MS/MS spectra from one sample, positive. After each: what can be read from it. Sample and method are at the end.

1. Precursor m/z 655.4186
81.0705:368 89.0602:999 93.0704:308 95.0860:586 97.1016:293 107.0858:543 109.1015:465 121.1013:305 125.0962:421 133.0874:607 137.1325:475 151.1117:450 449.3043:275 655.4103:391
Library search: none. No confident formula. By mass alone: 137.1325 C10H17+, 109.1015 C8H13+, 107.0858 C8H11+, 97.1016 C7H13+, 95.0860 C7H11+, 93.0704 C7H9+, 89.0602 C4H9O2+, 81.0705 C6H9+. Often a marker: 89.0602 (polyethylene glycol unit); isomers are possible. Retention time: 5.4 min.

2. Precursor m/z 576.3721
97.1016:362[C7H13+] 107.0858:189[C8H11+] 109.1015:141[C8H13+] 125.0962:657 127.1118:180[C8H15O+] 189.1120:659[C9H17O4+] 227.1275:999[C12H19O4+] 228.1309:163 371.2422:635[C20H35O6+] 372.2460:165 397.2218:381 415.2320:291[C21H35O8+] 541.3363:303[C29H49O9+] 542.3398:144
Best ion formula, uncertain: C29H54NO10+. Retention time: 5.4 min.

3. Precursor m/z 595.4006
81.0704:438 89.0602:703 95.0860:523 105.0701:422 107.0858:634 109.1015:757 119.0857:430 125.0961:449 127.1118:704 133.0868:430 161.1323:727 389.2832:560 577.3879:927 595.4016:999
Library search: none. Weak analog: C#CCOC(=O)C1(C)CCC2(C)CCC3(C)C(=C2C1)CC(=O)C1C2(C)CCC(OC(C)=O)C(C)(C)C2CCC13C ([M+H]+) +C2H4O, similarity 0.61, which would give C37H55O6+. No confident formula. By mass alone: 161.1323 C12H17+, 127.1118 C8H15O+, 119.0857 C9H11+, 109.1015 C8H13+, 107.0858 C8H11+, 105.0701 C8H9+, 95.0860 C7H11+, 89.0602 C4H9O2+, 81.0704 C6H9+. Often a marker: 89.0602 (polyethylene glycol unit); isomers are possible. Retention time: 5.4 min.

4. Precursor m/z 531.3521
81.0704:357[C6H9+] 95.0860:307[C7H11+] 97.1016:651[C7H13+] 107.0858:360[C8H11+] 109.1015:326[C8H13+] 125.0962:999 127.1119:324[C8H15O+] 189.1120:781[C9H17O4+] 227.1276:812[C12H19O4+] 245.1378:441[C12H21O5+] 343.2484:283[C19H35O5+] 371.2432:409[C20H35O6+] 387.2372:269[C20H35O7+] 513.3408:261[C28H49O8+]
Best ion formula, uncertain: C28H51O9+. Retention time: 5.4 min.

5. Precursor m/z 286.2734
76.0763:999[C3H10NO+] 77.0795:38 81.0705:41[C6H9+] 83.0861:20 85.1017:29 95.0859:72[C7H11+] 97.1016:18 109.1014:42[C8H13+] 121.1014:16 123.1170:17 268.2632:202[C17H34NO+] 269.2467:42[C17H33O2+] 269.2681:30 286.2737:248[C17H36NO2+ (precursor)]
Tentatively N-(2-hydroxypropyl)tetradecanamide, CCCCCCCCCCCCCC(=O)NCC(C)O or a related isomer (C17H35NO2, [M+H]+). Estimated probability 0.63. Retention time: 5.4 min.
Candidates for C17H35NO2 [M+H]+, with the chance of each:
- N-(2-hydroxypropyl)tetradecanamide, CCCCCCCCCCCCCC(=O)NCC(C)O: 63%
- other: 37%

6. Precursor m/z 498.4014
81.0704:124[C6H9+] 83.0860:80[C6H11+] 85.1017:219[C6H13+] 87.0445:89[C4H7O2+] 89.0602:999[C4H9O2+] 95.0859:158[C7H11+] 97.1015:117[C7H13+] 109.1014:103[C8H13+] 125.0962:116 133.0860:581 177.1122:185[C8H17O4+] 209.1171:94[C12H17O3+] 327.2009:94[C14H31O8+] 481.3770:118
Tentatively CCCCCCCCCCCOCCOCCOCCOCCOCCOCCOCCO or a related isomer (C25H52O8, [M+NH4]+). Likely class: Organooxygen compounds. Estimated probability 0.51. Retention time: 5.4 min.
Candidates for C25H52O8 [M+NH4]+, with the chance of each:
- CCCCCCCCCCCOCCOCCOCCOCCOCCOCCOCCO: 37%
- other: 63%

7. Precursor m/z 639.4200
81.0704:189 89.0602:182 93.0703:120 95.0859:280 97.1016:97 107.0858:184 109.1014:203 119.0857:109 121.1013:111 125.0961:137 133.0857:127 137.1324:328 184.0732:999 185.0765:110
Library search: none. No confident formula. By mass alone: 137.1324 C10H17+, 119.0857 C9H11+, 109.1014 C8H13+, 107.0858 C8H11+, 97.1016 C7H13+, 95.0859 C7H11+, 93.0703 C7H9+, 89.0602 C4H9O2+, 81.0704 C6H9+. Often a marker: 89.0602 (polyethylene glycol unit); isomers are possible. Retention time: 5.4 min.

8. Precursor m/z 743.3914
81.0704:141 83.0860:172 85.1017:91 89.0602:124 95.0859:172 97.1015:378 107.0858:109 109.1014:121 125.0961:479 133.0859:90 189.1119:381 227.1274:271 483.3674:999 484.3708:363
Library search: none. Ranked ion formulas (unconfirmed): C41H60O10P+ (100% of fragment height). By mass alone: 109.1014 C8H13+, 107.0858 C8H11+, 97.1015 C7H13+, 95.0859 C7H11+, 89.0602 C4H9O2+, 85.1017 C6H13+, 83.0860 C6H11+, 81.0704 C6H9+. Retention time: 5.4 min.

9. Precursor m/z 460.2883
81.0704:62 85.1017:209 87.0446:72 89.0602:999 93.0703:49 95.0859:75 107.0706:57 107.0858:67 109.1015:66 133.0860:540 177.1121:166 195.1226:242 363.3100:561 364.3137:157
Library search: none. No confident formula. By mass alone: 109.1015 C8H13+, 107.0858 C8H11+, 107.0706 C4H11O3+, 95.0859 C7H11+, 89.0602 C4H9O2+, 87.0446 C4H7O2+, 85.1017 C6H13+, 81.0704 C6H9+. Often a marker: 89.0602 (polyethylene glycol unit); isomers are possible. Retention time: 5.4 min.

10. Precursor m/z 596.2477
81.0704:40[C6H9+] 89.0602:121[C4H9O2+] 95.0859:48[C7H11+] 105.0338:425[C7H5O+] 106.0371:34 107.0857:35 109.1014:46[C8H13+] 133.0859:84 149.0596:939[C9H9O2+] 150.0629:90 163.0751:999[C10H11O2+] 164.0786:118 193.0857:203[C11H13O3+] 517.3705:231
Ion C32H38NO10+, likely [M+NH4]+ of C32H34O10; structure open. This scan alone may not settle the call. Estimated probability 0.82. Retention time: 5.4 min.

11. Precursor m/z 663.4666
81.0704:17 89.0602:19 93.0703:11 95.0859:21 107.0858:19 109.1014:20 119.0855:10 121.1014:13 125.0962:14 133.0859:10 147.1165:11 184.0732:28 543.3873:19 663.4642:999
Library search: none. No confident formula. By mass alone: 147.1165 C11H15+, 119.0855 C9H11+, 109.1014 C8H13+, 107.0858 C8H11+, 95.0859 C7H11+, 93.0703 C7H9+, 89.0602 C4H9O2+, 81.0704 C6H9+. Often a marker: 89.0602 (polyethylene glycol unit); isomers are possible. Retention time: 5.5 min.

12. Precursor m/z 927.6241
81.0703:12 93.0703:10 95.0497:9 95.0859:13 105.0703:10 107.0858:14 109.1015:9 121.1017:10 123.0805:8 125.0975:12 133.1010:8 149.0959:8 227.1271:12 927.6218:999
Best ion formula, uncertain: C45H92NaO17+. Another ion of the same compound would help confirm this. Retention time: 5.5 min.

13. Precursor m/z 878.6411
85.1017:242[C6H13+] 87.0445:191[C4H7O2+] 89.0602:999[C4H9O2+] 90.0635:41 111.1170:39 117.0912:131[C6H13O2+] 131.0703:53[C6H11O3+] 133.0859:650 134.0892:41 175.0965:32 177.1120:204[C8H17O4+] 183.2106:33 221.1379:44[C10H21O5+] 878.6431:37[C43H92NO16+ (precursor)]
Ion C43H92NO16+, likely [M+NH4]+ of C43H88O16; structure open. Estimated probability 0.71. Retention time: 5.5 min.
Candidates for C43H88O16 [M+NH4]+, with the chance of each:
- CCCCCCCCCCCCCOCCOCCOCCOCCOCCOCCOCCOCCOCCOCCOCCOCCOCCOCCOCCO: 36%
- CC(C)CCCCCCCCCCOCCOCCOCCOCCOCCOCCOCCOCCOCCOCCOCCOCCOCCOCCOCCO: 7%
- other: 57%

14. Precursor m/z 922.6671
85.1017:217[C6H13+] 87.0446:197[C4H7O2+] 89.0602:999[C4H9O2+] 90.0635:42 99.1172:37 117.0912:125[C6H13O2+] 131.0703:61[C6H11O3+] 133.0859:630 134.0892:42 161.1172:37 177.1120:204[C8H17O4+] 183.2106:44[C13H27+] 221.1379:43[C10H21O5+] 922.6744:35[C45H96NO17+ (precursor)]
Ion C45H96NO17+, likely [M+NH4]+ of C45H92O17; structure open. Estimated probability 0.85. Retention time: 5.5 min.
Candidates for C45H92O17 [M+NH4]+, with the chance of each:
- CCCCCCCCCCCCCOCCOCCOCCOCCOCCOCCOCCOCCOCCOCCOCCOCCOCCOCCOCCOCCO: 41%
- CC(C)CCCCCCCCCCOCCOCCOCCOCCOCCOCCOCCOCCOCCOCCOCCOCCOCCOCCOCCOCCO: 3%
- other: 56%

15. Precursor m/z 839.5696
81.0704:5[C6H9+] 95.0860:7[C7H11+] 107.0860:6[C8H11+] 125.0962:6 839.5694:999[C41H84NaO15+ (precursor)]
Ion C41H84NaO15+, likely [M+Na]+ of C41H84O15; structure open. Another ion of the same compound would help confirm this. Estimated probability 0.72. Retention time: 5.5 min.

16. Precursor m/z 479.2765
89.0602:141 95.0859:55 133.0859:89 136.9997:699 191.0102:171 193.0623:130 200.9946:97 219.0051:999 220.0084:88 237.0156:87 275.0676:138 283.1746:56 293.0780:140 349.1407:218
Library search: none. Ranked ion formulas (unconfirmed): C23H44O8P+ (92% of fragment height). If right, neutral C23H43O8P, [M+H]+. Under C23H44O8P+: main product ions: 349.1407 C15H26O7P+, 293.0780 C11H18O7P+, 237.0156 C7H10O7P+, 219.0051 C7H8O6P+, 200.9946 C7H6O5P+, 193.0623 C7H14O4P+, 191.0102 C6H8O5P+, 136.9997 C3H6O4P+, 95.0859 C7H11+, 89.0602 C4H9O2+. Retention time: 5.5 min.

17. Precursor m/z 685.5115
83.0861:28 85.1017:238[C6H13+] 87.0446:108[C4H7O2+] 89.0602:999[C4H9O2+] 90.0634:43 97.1016:39 99.1172:37 111.1171:36 117.0912:89[C6H13O2+] 131.0703:35 133.0859:599 134.0893:38 177.1120:160[C8H17O4+] 183.2104:30
Best ion formula, uncertain: C35H73O12+. Another ion of the same compound would help confirm this. Estimated probability 0.55. Retention time: 5.5 min.

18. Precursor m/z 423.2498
89.0601:12 134.9839:31 152.9946:198[C3H6O5P+] 162.9789:205[C4H4O5P+] 163.9819:11 180.9894:999[C4H6O6P+] 181.9927:54 198.9999:53[C4H8O7P+] 237.0519:139[C8H14O6P+] 238.0551:14 255.0626:14 293.1142:38 311.1249:43[C12H24O7P+] 367.1871:15
Likely dibutyl 2-dibutoxyphosphorylbutanedioate, CCCCOC(=O)CC(C(=O)OCCCC)P(=O)(OCCCC)OCCCC (C20H39O7P, [M+H]+). Estimated probability 0.75. Retention time: 5.5 min.
Candidates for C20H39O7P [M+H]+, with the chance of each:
- dibutyl 2-dibutoxyphosphorylbutanedioate, CCCCOC(=O)CC(C(=O)OCCCC)P(=O)(OCCCC)OCCCC: 75%
- other: 25%

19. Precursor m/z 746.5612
85.1017:201[C6H13+] 87.0446:116[C4H7O2+] 89.0602:999[C4H9O2+] 90.0634:45 117.0912:100[C6H13O2+] 131.0703:42[C6H11O3+] 133.0859:652 177.1120:217[C8H17O4+] 183.2106:44[C13H27+] 221.1381:45[C10H21O5+] 271.2628:42[C17H35O2+] 315.2884:36 445.2321:62 746.5618:45[C37H80NO13+ (precursor)]
Tentatively CCCCCCCCCCCCCOCCOCCOCCOCCOCCOCCOCCOCCOCCOCCOCCOCCO or a related isomer (C37H76O13, [M+NH4]+). Estimated probability 0.51. Retention time: 5.5 min.
Candidates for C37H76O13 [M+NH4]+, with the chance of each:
- CCCCCCCCCCCCCOCCOCCOCCOCCOCCOCCOCCOCCOCCOCCOCCOCCO: 37%
- CC(C)CCCCCCCCCCOCCOCCOCCOCCOCCOCCOCCOCCOCCOCCOCCOCCO: 4%
- other: 59%

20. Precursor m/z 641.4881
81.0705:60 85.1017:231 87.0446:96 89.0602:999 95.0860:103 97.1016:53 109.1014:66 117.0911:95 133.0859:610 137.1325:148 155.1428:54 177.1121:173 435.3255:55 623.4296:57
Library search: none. No confident formula. By mass alone: 137.1325 C10H17+, 117.0911 C6H13O2+, 109.1014 C8H13+, 97.1016 C7H13+, 95.0860 C7H11+, 89.0602 C4H9O2+, 87.0446 C4H7O2+, 85.1017 C6H13+, 81.0705 C6H9+. Often a marker: 89.0602 (polyethylene glycol unit); isomers are possible. Retention time: 5.5 min.

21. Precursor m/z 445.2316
81.0705:21[C6H9+] 177.0287:45[C4H11NaO4P+] 179.0679:182[C8H12NaO3+] 207.0649:36[C11H11O4+] 259.0339:169[C8H13NaO6P+] 287.1013:51[C11H21NaO5P+] 315.0963:222[C12H21NaO6P+] 316.0992:32 333.1070:77[C12H23NaO7P+] 343.1641:73[C15H29NaO5P+] 371.1592:51[C16H29NaO6P+] 389.1695:211[C16H31NaO7P+] 390.1724:42 445.2323:999[C20H39NaO7P+ (precursor)]
[M+Na]+ of C20H39O7P; best candidate, uncertain: dibutyl 2-dibutoxyphosphorylbutanedioate, CCCCOC(=O)CC(C(=O)OCCCC)P(=O)(OCCCC)OCCCC. Likely class: Organic phosphonic acids and derivatives. Estimated probability 0.52. Retention time: 5.6 min.
Candidates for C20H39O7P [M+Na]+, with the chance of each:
- dibutyl 2-dibutoxyphosphorylbutanedioate, CCCCOC(=O)CC(C(=O)OCCCC)P(=O)(OCCCC)OCCCC: 52%
- CC(C)COC(=O)CC(C(=O)OCC(C)C)P(=O)(OCC(C)C)OCC(C)C (in silico): 6%
- other: 42%

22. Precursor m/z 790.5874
85.1017:190[C6H13+] 87.0446:143[C4H7O2+] 89.0602:999[C4H9O2+] 90.0635:43 99.1172:34 117.0912:102[C6H13O2+] 131.0703:42[C6H11O3+] 133.0859:605 134.0893:45 177.1120:200[C8H17O4+] 183.2106:40 221.1382:47[C10H21O5+] 271.2628:35 790.5905:45[C39H84NO14+ (precursor)]
Ion C39H84NO14+, likely [M+NH4]+ of C39H80O14; structure open. Estimated probability 0.84. Retention time: 5.6 min.
Candidates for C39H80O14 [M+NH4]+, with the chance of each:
- CCCCCCCCCCCCCOCCOCCOCCOCCOCCOCCOCCOCCOCCOCCOCCOCCOCCO: 45%
- CC(C)CCCCCCCCCCOCCOCCOCCOCCOCCOCCOCCOCCOCCOCCOCCOCCOCCO: 5%
- other: 50%

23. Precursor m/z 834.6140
85.1017:185[C6H13+] 87.0446:141[C4H7O2+] 89.0602:999[C4H9O2+] 90.0634:43 97.1016:32 117.0912:111[C6H13O2+] 131.0704:47[C6H11O3+] 133.0860:602 134.0892:40 177.1120:207[C8H17O4+] 183.2107:38 221.1380:45[C10H21O5+] 271.2625:41[C17H35O2+] 834.6199:36[C41H88NO15+ (precursor)]
Tentatively CCCCCCCCCCCCCOCCOCCOCCOCCOCCOCCOCCOCCOCCOCCOCCOCCOCCOCCO or a related isomer (C41H84O15, [M+NH4]+). Likely class: Organooxygen compounds. Estimated probability 0.51. Retention time: 5.6 min.
Candidates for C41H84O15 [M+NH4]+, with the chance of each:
- CCCCCCCCCCCCCOCCOCCOCCOCCOCCOCCOCCOCCOCCOCCOCCOCCOCCOCCO: 37%
- CC(C)CCCCCCCCCCOCCOCCOCCOCCOCCOCCOCCOCCOCCOCCOCCOCCOCCOCCO: 5%
- other: 58%

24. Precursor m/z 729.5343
83.0861:35 85.1017:183[C6H13+] 87.0446:137[C4H7O2+] 89.0602:999[C4H9O2+] 90.0636:38 97.1016:50[C7H13+] 117.0912:108[C6H13O2+] 125.0962:34 131.0703:35 133.0859:578 134.0894:38 177.1120:161[C8H17O4+] 227.1272:42[C12H19O4+] 447.3450:38
Ion C37H77O13+, likely [M+H]+ of C37H76O13; structure open. This scan alone may not settle the call. Estimated probability 0.83. Retention time: 5.6 min.
Candidates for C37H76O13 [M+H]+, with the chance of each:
- CCCCCCCCCCCCCOCCOCCOCCOCCOCCOCCOCCOCCOCCOCCOCCOCCO: 29%
- CC(C)CCCCCCCCCCOCCOCCOCCOCCOCCOCCOCCOCCOCCOCCOCCOCCO: 5%
- CCCCCCC(CCCCC)COCCOCCOCCOCCOCCOCCOCCOCCOCCOCCOCCOCCO: 4%
- CCCCCCCC(CCCCC)OCCOCCOCCOCCOCCOCCOCCOCCOCCOCCOCCOCCO: 4%
- other: 58%

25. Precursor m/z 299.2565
81.0704:814[C6H9+] 83.0861:940[C6H11+] 85.1017:267[C6H13+] 95.0860:999[C7H11+] 97.1016:975[C7H13+] 109.1014:648[C8H13+] 111.1171:429[C8H15+] 121.1013:300 123.1169:361[C9H15+] 133.1012:308 147.1167:283[C11H15+] 245.2262:455[C18H29+] 263.2366:396[C18H31O+] 283.2626:359
Ion C18H35O3+, likely [M+H]+ of C18H34O3; structure open. Estimated probability 0.81. Retention time: 5.6 min.
Candidates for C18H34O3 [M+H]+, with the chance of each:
- FA 18:1+1O, CCCCCCCCC1OC1CCCCCCCC(=O)O: 31%
- 10-Oxooctadecanoic acid, CCCCCCCCC(=O)CCCCCCCCC(=O)O: 5%
- 12-Oxooctadecanoic acid, CCCCCCC(=O)CCCCCCCCCCC(=O)O: 4%
- other: 60%

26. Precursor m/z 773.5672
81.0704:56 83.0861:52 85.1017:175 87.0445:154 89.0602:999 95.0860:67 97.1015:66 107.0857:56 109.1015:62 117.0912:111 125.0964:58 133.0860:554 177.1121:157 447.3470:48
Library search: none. No confident formula. By mass alone: 117.0912 C6H13O2+, 109.1015 C8H13+, 107.0857 C8H11+, 97.1015 C7H13+, 95.0860 C7H11+, 89.0602 C4H9O2+, 87.0445 C4H7O2+, 85.1017 C6H13+, 83.0861 C6H11+, 81.0704 C6H9+. Often a marker: 89.0602 (polyethylene glycol unit); isomers are possible. Retention time: 5.6 min.

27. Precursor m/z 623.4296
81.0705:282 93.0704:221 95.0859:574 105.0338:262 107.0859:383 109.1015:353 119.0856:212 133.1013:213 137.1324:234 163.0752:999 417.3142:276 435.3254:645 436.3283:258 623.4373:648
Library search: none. Ranked ion formulas (unconfirmed): C39H59O6+ (95% of fragment height). If right, neutral C39H58O6, [M+H]+. Under C39H59O6+: peaks explained: 435.3254 C30H43O2+, 417.3142 C30H41O+, 163.0752 C10H11O2+, 137.1324 C10H17+, 119.0856 C9H11+, 109.1015 C8H13+, 107.0859 C8H11+, 105.0338 C7H5O+, 95.0859 C7H11+, 93.0704 C7H9+, 81.0705 C6H9+. Retention time: 5.6 min.

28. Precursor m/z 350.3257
85.1017:283[C6H13+] 86.1050:22 89.0602:907 90.0635:44 95.0859:18 99.1172:33 107.0705:53[C4H11O3+] 113.1327:22 133.0859:253 134.0894:21 151.0964:999[C6H15O4+] 152.0997:83 333.2997:176[C19H41O4+] 334.3036:50
Tentatively 2-[2-(2-tridecoxyethoxy)ethoxy]ethanol, CCCCCCCCCCCCCOCCOCCOCCO or a related isomer (C19H40O4, [M+NH4]+). Estimated probability 0.56. Retention time: 5.6 min.
Candidates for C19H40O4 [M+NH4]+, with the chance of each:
- 2-[2-(2-tridecoxyethoxy)ethoxy]ethanol, CCCCCCCCCCCCCOCCOCCOCCO: 56%
- 2-[2-[2-(11-methyldodecoxy)ethoxy]ethoxy]ethanol, CC(C)CCCCCCCCCCOCCOCCOCCO: 7%
- other: 37%

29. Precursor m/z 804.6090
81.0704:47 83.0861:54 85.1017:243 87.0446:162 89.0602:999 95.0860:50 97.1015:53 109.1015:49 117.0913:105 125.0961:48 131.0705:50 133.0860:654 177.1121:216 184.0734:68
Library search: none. No confident formula. By mass alone: 131.0705 C6H11O3+, 117.0913 C6H13O2+, 97.1015 C7H13+, 89.0602 C4H9O2+, 87.0446 C4H7O2+, 85.1017 C6H13+, 83.0861 C6H11+. Often a marker: 89.0602 (polyethylene glycol unit); isomers are possible. Retention time: 5.6 min.

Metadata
Source given for the study: drinking fountain
MS platform: Q Exactive
Preparation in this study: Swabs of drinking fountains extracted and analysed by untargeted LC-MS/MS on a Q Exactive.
Setting: public drinking fountain
Material: drinking fountain swab
Study: Wide MS Course Human Habitat Group 5
Keywords: Metabolomics, Meta-metabolimcs
